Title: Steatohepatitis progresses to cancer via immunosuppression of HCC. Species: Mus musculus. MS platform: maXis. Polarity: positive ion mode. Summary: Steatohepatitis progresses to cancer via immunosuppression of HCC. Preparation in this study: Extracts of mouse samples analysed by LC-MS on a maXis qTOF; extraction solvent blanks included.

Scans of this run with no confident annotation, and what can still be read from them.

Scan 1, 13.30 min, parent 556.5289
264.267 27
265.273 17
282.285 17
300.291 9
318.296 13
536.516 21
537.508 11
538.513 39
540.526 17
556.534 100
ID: Ion formula probably C34H70NO4+.

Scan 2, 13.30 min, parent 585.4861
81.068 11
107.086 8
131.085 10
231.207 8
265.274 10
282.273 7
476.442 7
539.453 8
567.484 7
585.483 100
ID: Ion formula probably C38H65O4+. This scan alone may not settle the call.

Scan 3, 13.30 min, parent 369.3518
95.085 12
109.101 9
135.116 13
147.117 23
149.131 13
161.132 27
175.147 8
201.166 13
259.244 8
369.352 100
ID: The ion is C27H45+. This scan alone may not settle the call.

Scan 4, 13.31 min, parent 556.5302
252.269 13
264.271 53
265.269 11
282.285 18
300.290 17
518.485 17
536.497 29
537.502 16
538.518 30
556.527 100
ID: Ion formula probably C34H70NO4+. This scan alone may not settle the call.

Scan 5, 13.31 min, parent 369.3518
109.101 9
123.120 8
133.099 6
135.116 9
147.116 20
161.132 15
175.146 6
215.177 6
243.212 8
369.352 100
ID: The ion is C27H45+. This scan alone may not settle the call.

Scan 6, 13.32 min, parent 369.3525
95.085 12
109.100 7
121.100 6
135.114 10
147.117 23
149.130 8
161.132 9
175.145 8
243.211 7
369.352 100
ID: The ion is C27H45+.

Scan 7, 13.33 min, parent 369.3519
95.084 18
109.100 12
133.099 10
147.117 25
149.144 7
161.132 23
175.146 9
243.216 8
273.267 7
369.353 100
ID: The ion is C27H45+. This scan alone may not settle the call.

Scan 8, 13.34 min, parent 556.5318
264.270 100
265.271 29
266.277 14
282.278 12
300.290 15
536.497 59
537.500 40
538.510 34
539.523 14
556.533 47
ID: Ion formula probably C34H70NO4+. This scan alone may not settle the call.

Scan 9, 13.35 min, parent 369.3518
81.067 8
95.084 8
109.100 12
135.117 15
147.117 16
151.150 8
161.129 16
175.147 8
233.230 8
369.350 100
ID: The ion is C27H45+.

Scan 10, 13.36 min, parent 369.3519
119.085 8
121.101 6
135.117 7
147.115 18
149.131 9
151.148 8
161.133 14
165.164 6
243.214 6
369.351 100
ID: The ion is C27H45+.

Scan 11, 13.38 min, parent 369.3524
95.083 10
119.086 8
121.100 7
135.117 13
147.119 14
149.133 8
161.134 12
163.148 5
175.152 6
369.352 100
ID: The ion is C27H45+.

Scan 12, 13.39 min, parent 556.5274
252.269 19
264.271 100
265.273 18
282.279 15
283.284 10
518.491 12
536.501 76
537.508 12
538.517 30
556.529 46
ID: Ion formula probably C34H70NO4+. This scan alone may not settle the call.

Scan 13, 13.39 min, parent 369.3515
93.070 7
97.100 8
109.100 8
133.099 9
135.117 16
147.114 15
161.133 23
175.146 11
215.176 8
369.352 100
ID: Tentatively Cholesterol, CC(C)CCCC(C)C1CCC2C3CC=C4CC(O)CCC4(C)C3CCC12C (C27H46O, [M+H-H2O]+).

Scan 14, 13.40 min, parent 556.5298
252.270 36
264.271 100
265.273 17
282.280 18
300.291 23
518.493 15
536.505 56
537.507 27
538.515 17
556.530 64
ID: The ion is C34H70NO4+. This scan alone may not settle the call.

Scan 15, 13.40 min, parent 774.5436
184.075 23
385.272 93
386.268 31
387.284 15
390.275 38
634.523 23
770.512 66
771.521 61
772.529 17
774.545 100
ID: Ion formula probably C45H77NO7P+. Class: Glycerophospholipids.

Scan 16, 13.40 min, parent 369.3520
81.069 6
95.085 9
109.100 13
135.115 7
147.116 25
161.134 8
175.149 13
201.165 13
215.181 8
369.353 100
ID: The ion is C27H45+.

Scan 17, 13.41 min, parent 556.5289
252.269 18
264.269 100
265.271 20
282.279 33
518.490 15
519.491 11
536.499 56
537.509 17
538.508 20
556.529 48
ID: Ion formula probably C34H70NO4+. Class: Sphingolipids.

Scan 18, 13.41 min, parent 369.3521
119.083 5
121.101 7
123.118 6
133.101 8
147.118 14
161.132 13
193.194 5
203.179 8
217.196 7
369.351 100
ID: Fragment formulas: 161.132 C12H17+, 147.118 C11H15+, 133.101 C10H13+. The ion is C27H45+.

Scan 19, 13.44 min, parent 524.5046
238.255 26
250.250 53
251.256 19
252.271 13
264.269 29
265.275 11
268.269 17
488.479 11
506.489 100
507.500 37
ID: The ion is C33H66NO3+. This scan alone may not settle the call.

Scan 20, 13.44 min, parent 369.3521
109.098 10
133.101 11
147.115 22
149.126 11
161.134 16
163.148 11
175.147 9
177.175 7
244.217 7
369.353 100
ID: Fragment formulas: 175.147 C13H19+, 163.148 C12H19+, 133.101 C10H13+. The ion is C27H45+.

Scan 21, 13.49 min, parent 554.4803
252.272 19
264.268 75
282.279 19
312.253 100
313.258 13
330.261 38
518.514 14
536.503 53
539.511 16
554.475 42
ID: Peaks explained: 330.261 C18H36NO4+, 312.253 C18H34NO3+, 264.268 C18H34N+. Tentatively CC(C)CCCCCCCCCCCC(=O)OC(CCCCCCCCCCC(C)C)CC(=O)NCC(=O)O or a related isomer (C33H63NO5, [M+H]+). Class: Carboxylic acids and derivatives.
Chance of each structure for C33H63NO5 [M+H]+: 23% CC(C)CCCCCCCCCCCC(=O)OC(CCCCCCCCCCC(C)C)CC(=O)NCC(=O)O; 4% Topostin B-553, CCCCCCCCCCCCCC(CC(=O)NCC(=O)O)OC(=O)CCCCCCCCCCCC(C)C; 73% none of these

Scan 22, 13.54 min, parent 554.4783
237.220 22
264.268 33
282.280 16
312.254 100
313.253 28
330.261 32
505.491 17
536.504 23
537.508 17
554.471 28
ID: Fragments: 312.254 C18H34NO3+, 264.268 C18H34N+. Ion formula probably C33H64NO5+.
Chance of each structure for C33H63NO5 [M+H]+: 19% Topostin B-553, CCCCCCCCCCCCCC(CC(=O)NCC(=O)O)OC(=O)CCCCCCCCCCCC(C)C; 4% 2-(9-tetradecanoyloxyheptadecanoylamino)acetic acid, CCCCCCCCCCCCCC(=O)OC(CCCCCCCC)CCCCCCCC(=O)NCC(=O)O; 77% none of these

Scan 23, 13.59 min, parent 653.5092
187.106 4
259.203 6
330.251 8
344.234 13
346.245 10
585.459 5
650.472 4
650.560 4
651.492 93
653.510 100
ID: Ion formula probably C40H70NaO5+. Another ion of the same compound would help confirm this.

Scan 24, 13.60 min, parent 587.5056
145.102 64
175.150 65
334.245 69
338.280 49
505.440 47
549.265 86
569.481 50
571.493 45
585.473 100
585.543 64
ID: Ion formula probably C38H67O4+.

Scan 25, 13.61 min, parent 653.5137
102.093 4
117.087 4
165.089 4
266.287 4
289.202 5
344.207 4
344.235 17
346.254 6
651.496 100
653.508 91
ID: Ion formula probably C40H70NaO5+. Another ion of the same compound would help confirm this.

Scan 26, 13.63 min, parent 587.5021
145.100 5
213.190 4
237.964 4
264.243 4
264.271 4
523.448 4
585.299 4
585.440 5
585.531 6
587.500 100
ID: Ion formula probably C38H67O4+. This scan alone may not settle the call.

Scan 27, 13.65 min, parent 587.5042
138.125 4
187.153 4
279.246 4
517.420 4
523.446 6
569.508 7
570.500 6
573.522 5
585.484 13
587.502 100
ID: Ion formula probably C38H67O4+. This scan alone may not settle the call.

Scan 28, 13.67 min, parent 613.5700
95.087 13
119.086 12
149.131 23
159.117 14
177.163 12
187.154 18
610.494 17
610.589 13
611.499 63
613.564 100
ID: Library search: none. No confident formula. By mass alone: 159.117 C12H15+, 119.086 C9H11+, 95.087 C7H11+.

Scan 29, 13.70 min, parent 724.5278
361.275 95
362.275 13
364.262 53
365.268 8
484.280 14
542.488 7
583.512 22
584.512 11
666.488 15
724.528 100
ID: Peaks explained: 666.488 C38H69NO6P+, 583.512 C39H67O3+, 361.275 C23H37O3+. Likely formula C41H74NO7P ([M+H]+, ion C41H75NO7P+). Class: Glycerophospholipids.

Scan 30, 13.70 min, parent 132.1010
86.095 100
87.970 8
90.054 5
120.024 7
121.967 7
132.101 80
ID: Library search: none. No confident formula. Precursor loses CH2O2 to 86.095. By mass alone: 90.054 C3H8NO2+, 86.095 C5H12N+. Commonly read as 86.095 (leucine or isoleucine immonium), though other structures fit.
